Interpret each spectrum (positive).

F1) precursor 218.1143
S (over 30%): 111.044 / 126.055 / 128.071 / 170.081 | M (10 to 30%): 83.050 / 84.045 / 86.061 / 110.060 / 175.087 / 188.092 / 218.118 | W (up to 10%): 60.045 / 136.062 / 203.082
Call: Low-mass fragments fit 86.061 C4H8NO+, 84.045 C4H6NO+, 83.050 C5H7O+, 60.045 C2H6NO+. Commonly read as 84.045 (glutamate or glutamine fragment), though other structures fit. Formula candidates: C8H16N3O4+, score 0.29. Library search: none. RT = 147 s

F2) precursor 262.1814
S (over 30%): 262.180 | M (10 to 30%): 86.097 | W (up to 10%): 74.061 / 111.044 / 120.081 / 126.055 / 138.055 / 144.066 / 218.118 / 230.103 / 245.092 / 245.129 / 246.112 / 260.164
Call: Ion formula probably C16H24NO2+. RT = 150 s

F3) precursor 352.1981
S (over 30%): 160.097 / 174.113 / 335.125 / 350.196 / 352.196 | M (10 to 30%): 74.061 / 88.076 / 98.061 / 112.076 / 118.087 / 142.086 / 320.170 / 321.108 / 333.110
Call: Precursor loses CH4O to 320.170. Low-mass fragments fit 118.087 C5H12NO2+, 112.076 C6H10NO+, 98.061 C5H8NO+, 88.076 C4H10NO+, 74.061 C3H8NO+. Formula: undetermined. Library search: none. RT = 152 s

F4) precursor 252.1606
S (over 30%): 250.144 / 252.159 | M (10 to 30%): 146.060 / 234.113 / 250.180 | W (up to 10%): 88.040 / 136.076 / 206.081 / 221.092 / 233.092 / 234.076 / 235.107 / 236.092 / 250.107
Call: Likely formula C14H21NO3 ([M+H]+, ion C14H22NO3+). RT = 156 s

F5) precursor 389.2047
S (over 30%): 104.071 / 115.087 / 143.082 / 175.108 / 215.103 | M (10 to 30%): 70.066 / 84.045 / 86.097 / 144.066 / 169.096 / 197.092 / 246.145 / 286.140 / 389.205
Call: Likely formula C16H28N4O7 ([M+H]+, ion C16H29N4O7+). RT = 160 s.
Annotated peaks: 389.205 C16H29N4O7+ (precursor); 286.140 C12H20N3O5+; 246.145 C10H20N3O4+; 215.103 C9H15N2O4+; 197.092 C9H13N2O3+; 175.108 C7H15N2O3+; 144.066 C6H10NO3+; 143.082 C6H11N2O2+; 115.087 C5H11N2O+; 104.071 C4H10NO2+; 86.097 C5H12N+; 84.045 C4H6NO+; 70.066 C4H8N+

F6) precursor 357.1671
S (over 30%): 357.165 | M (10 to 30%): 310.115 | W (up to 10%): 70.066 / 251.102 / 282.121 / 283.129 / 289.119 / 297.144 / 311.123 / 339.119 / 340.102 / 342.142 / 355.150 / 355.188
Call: Precursor loses C2H6O to 311.123, C2H4O2 to 297.144. Low-mass fragments fit 70.066 C4H8N+. Commonly read as 70.066 (proline immonium), though other structures fit. Formula candidates: C16H25N2O7+, score 0.23. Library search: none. RT = 161 s

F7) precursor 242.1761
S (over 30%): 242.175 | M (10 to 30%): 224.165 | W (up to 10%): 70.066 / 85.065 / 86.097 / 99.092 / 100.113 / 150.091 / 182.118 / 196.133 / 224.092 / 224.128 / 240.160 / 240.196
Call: Ion formula probably C13H24NO3+. RT = 163 s.
Annotated peaks: 242.175 C13H24NO3+ (precursor); 224.165 C13H22NO2+ loss of H2O; 196.133 C11H18NO2+ loss of C2H6O; 182.118 C10H16NO2+ loss of C3H8O; 100.113 C6H14N+; 86.097 C5H12N+; 85.065 C5H9O+; 70.066 C4H8N+

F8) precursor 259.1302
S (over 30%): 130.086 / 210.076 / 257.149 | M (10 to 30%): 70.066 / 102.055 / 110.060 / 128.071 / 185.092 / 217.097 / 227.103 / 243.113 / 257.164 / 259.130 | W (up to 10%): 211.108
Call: Likely formula C11H18N2O5 ([M+H]+, ion C11H19N2O5+). RT = 163 s.
Annotated peaks: 259.130 C11H19N2O5+ (precursor); 227.103 C10H15N2O4+ loss of CH4O; 211.108 C10H15N2O3+ loss of CH4O2; 210.076 C10H12NO4+ loss of CH7NO; 185.092 C8H13N2O3+ loss of C3H6O2; 130.086 C6H12NO2+; 128.071 C6H10NO2+; 110.060 C6H8NO+; 102.055 C4H8NO2+; 70.066 C4H8N+

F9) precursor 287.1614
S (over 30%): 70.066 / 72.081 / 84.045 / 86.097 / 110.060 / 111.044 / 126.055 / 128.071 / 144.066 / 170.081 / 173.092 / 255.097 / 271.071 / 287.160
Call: Ion formula probably C13H23N2O5+. RT = 164 s.
Annotated peaks: 287.160 C13H23N2O5+ (precursor); 173.092 C7H13N2O3+; 170.081 C8H12NO3+; 144.066 C6H10NO3+; 128.071 C6H10NO2+; 126.055 C6H8NO2+; 111.044 C6H7O2+; 110.060 C6H8NO+; 86.097 C5H12N+; 84.045 C4H6NO+; 72.081 C4H10N+; 70.066 C4H8N+
Ranked candidates for C13H22N2O5 [M+H]+: 0.18 COC(=O)C(CC1CCNC1=O)NC(=O)OC(C)(C)C; 0.09 2-[(2-acetamido-5-oxohexanoyl)amino]-3-methylbutanoic acid, CC(=O)CCC(NC(C)=O)C(=O)NC(C(=O)O)C(C)C; 0.73 not listed

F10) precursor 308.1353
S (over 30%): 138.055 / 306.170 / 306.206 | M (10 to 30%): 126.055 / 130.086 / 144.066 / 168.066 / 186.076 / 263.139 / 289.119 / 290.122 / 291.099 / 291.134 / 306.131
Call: Low-mass fragments fit 144.066 C6H10NO3+. Formula: undetermined. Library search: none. RT = 164 s

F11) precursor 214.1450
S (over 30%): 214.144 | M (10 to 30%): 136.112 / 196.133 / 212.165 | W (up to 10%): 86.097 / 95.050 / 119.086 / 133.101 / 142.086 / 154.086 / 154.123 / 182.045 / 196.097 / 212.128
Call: Likely formula C11H19NO3 ([M+H]+, ion C11H20NO3+). RT = 167 s.
Annotated peaks: 214.144 C11H20NO3+ (precursor); 196.133 C11H18NO2+ loss of H2O; 154.123 C9H16NO+ loss of C2H4O2; 154.086 C8H12NO2+ loss of C3H8O; 142.086 C7H12NO2+ loss of C4H8O; 136.112 C9H14N+ loss of C2H6O3; 133.101 C10H13+ loss of CH7NO3; 119.086 C9H11+ loss of C2H9NO3; 95.050 C6H7O+; 86.097 C5H12N+

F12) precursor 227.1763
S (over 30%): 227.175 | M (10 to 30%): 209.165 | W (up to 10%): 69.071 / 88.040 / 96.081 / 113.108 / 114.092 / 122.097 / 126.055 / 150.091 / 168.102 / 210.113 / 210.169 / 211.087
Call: Composition C12H23N2O2+; not identified further. This scan alone may not settle the call. RT = 172 s.
Annotated peaks: 227.175 C12H23N2O2+ (precursor); 209.165 C12H21N2O+ loss of H2O; 168.102 C9H14NO2+ loss of C3H9N; 150.091 C9H12NO+ loss of C3H11NO; 126.055 C6H8NO2+; 122.097 C8H12N+; 114.092 C6H12NO+; 113.108 C6H13N2+; 96.081 C6H10N+; 88.040 C3H6NO2+; 69.071 C5H9+

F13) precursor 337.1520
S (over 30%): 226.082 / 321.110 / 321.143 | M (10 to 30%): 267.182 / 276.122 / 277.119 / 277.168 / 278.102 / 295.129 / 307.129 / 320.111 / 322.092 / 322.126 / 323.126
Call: Formula: undetermined. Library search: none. RT = 179 s

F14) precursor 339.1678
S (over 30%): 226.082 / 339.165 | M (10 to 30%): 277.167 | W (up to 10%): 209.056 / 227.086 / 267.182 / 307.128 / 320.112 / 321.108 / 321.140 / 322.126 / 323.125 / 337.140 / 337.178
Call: Formula candidates: C15H23N4O5+, score 0.22. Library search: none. RT = 180 s

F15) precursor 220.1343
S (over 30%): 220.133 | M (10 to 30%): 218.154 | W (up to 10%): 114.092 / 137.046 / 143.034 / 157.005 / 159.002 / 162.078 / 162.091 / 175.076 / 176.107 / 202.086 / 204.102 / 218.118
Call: Ion formula probably C13H18NO2+. This scan alone may not settle the call. RT = 183 s

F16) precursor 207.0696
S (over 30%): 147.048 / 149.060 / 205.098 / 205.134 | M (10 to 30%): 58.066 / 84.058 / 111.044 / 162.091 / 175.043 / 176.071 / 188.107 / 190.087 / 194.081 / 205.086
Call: Ion formula probably C8H15O4S+. The call may need more than this one scan. RT = 184 s

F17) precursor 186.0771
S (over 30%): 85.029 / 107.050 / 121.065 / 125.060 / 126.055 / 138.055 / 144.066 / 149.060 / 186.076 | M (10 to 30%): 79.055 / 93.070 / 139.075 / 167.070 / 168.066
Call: Composition C8H12NO4+; not identified further. RT = 185 s.
Annotated peaks: 186.076 C8H12NO4+ (precursor); 168.066 C8H10NO3+ loss of H2O; 144.066 C6H10NO3+ loss of C2H2O; 138.055 C7H8NO2+ loss of CH4O2; 126.055 C6H8NO2+ loss of C2H4O2; 125.060 C7H9O2+ loss of CH3NO2; 107.050 C7H7O+ loss of CH5NO3; 93.070 C7H9+ loss of CH3NO4; 85.029 C4H5O2+; 79.055 C6H7+

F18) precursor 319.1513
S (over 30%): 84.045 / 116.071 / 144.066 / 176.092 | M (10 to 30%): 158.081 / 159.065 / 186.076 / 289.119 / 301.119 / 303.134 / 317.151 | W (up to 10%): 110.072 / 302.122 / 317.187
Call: Likely formula C13H22N2O7 ([M+H]+, ion C13H23N2O7+). Likely class: Carboxylic acids and derivatives. RT = 186 s.
Annotated peaks: 186.076 C8H12NO4+; 176.092 C7H14NO4+; 159.065 C7H11O4+; 158.081 C7H12NO3+; 144.066 C6H10NO3+; 116.071 C5H10NO2+; 84.045 C4H6NO+
Ranked candidates for C13H22N2O7 [M+H]+: 0.47 COC(=O)CCC(NC(=O)CCC(N)C(=O)OC)C(=O)OC; 0.53 not listed

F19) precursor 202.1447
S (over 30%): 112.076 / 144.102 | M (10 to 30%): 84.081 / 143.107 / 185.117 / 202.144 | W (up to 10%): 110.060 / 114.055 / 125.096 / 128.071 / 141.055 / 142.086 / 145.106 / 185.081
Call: Likely formula C10H19NO3 ([M+H]+, ion C10H20NO3+). RT = 191 s.
Annotated peaks: 202.144 C10H20NO3+ (precursor); 185.117 C10H17O3+ loss of NH3; 144.102 C7H14NO2+ loss of C3H6O; 143.107 C8H15O2+ loss of C2H5NO; 142.086 C7H12NO2+ loss of C3H8O; 128.071 C6H10NO2+ loss of C4H10O; 125.096 C8H13O+ loss of C2H7NO2; 114.055 C5H8NO2+ loss of C5H12O; 112.076 C6H10NO+ loss of C4H10O2; 110.060 C6H8NO+ loss of C4H12O2; 84.081 C5H10N+

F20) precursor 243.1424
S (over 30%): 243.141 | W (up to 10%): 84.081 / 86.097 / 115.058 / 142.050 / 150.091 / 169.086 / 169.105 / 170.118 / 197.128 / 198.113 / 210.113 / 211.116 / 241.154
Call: Precursor loses CH4O to 211.116. Low-mass fragments fit 86.097 C5H12N+, 84.081 C5H10N+. Commonly read as 86.097 (leucine or isoleucine immonium), 84.081 (lysine or pipecolate immonium), though other structures fit. Formula: undetermined. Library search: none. RT = 191 s

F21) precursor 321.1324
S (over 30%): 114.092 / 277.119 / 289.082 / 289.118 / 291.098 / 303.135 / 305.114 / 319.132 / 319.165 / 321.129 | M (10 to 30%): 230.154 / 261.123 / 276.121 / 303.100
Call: Composition C12H26KO7+; not identified further. Another ion of the same compound would help confirm this. RT = 195 s

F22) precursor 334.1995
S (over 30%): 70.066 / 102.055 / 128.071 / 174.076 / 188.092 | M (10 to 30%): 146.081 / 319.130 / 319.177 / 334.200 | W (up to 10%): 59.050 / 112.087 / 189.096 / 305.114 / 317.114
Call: Low-mass fragments fit 146.081 C6H12NO3+, 102.055 C4H8NO2+, 70.066 C4H8N+, 59.050 C3H7O+. Commonly read as 70.066 (proline immonium), though other structures fit. Formula: undetermined. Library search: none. RT = 195 s

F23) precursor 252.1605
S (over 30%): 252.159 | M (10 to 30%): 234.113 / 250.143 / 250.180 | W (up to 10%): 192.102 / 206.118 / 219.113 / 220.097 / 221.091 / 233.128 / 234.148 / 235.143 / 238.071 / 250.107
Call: Likely formula C14H21NO3 ([M+H]+, ion C14H22NO3+). RT = 196 s

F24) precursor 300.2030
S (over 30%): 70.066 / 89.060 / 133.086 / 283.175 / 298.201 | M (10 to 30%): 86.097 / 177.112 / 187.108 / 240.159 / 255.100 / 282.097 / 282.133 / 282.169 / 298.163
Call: Ion formula probably C12H30NO7+. This scan alone may not settle the call. RT = 198 s.
Annotated peaks: 283.175 C12H27O7+ loss of NH3; 133.086 C6H13O3+; 89.060 C4H9O2+; 86.097 C5H12N+; 70.066 C4H8N+
Ranked candidates for C12H26O7 [M+NH4]+: 0.24 Hexaethylene glycol, OCCOCCOCCOCCOCCOCCO; 0.04 COC(COCCOCCOCC(OC)OC)OC; 0.72 not listed

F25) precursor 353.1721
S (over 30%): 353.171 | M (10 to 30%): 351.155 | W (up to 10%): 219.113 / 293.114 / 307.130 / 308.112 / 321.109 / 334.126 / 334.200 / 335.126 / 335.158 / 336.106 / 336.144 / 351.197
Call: Precursor loses NH3 to 336.144, C2H6O to 307.130. Formula: undetermined. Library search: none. RT = 202 s

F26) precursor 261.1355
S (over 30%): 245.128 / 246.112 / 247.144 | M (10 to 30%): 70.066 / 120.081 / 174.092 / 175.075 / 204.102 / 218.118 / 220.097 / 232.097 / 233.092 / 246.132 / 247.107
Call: Low-mass fragments fit 120.081 C8H10N+, 70.066 C4H8N+. Commonly read as 120.081 (phenylalanine immonium), 70.066 (proline immonium), though other structures fit. Formula: undetermined. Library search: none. RT = 203 s

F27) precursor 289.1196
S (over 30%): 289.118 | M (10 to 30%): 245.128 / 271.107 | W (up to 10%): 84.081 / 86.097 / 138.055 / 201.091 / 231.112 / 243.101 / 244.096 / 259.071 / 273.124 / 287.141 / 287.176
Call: Likely formula C15H16N2O4 ([M+H]+, ion C15H17N2O4+). RT = 203 s.
Annotated peaks: 289.118 C15H17N2O4+ (precursor); 271.107 C15H15N2O3+ loss of H2O; 259.071 C13H11N2O4+ loss of C2H6; 245.128 C14H17N2O2+ loss of CO2; 244.096 C14H14NO3+ loss of CH3NO; 231.112 C13H15N2O2+ loss of C2H2O2; 201.091 C13H13O2+ loss of C2H4N2O2; 138.055 C7H8NO2+; 86.097 C5H12N+; 84.081 C5H10N+

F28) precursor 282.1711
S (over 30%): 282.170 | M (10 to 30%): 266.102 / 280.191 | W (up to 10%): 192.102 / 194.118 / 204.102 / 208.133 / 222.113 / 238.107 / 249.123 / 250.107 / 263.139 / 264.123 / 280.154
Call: Likely formula C15H23NO4 ([M+H]+, ion C15H24NO4+). RT = 203 s

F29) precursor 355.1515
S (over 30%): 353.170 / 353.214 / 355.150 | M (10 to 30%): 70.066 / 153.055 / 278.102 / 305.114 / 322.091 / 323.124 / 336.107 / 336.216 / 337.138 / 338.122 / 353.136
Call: Ion formula probably C16H23N2O7+. Another ion of the same compound would help confirm this. RT = 203 s

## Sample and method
Listed for the study as a whole: Synechococcus, environmental samples
Instrument: Q Exactive HF-X
Preparation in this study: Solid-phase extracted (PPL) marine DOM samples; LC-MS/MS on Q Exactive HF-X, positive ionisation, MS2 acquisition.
Method: positive mode, MS2, Q Exactive HF-X
Project: DOM Interlab-LCMS 2021 - lab 18
Keywords: DOM, Interlab LCMS
Repository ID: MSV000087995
